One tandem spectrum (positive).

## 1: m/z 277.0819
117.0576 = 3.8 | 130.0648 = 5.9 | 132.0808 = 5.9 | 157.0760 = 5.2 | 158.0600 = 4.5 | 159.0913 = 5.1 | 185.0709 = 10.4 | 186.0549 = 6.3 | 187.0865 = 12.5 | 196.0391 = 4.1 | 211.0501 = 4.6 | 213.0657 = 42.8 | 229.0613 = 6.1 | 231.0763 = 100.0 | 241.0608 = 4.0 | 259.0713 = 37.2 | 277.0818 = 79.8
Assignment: Small ions: 157.0760 C10H9N2+, 132.0808 C9H10N+. No formula scored well. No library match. Retention 102 s.

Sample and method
Sample origin: Epicoccum nigrum
MS platform: Q Exactive Plus
Preparation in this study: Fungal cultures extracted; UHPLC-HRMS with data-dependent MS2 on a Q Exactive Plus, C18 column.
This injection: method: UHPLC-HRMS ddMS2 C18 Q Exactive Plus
Project: environmental fungi dataset 01
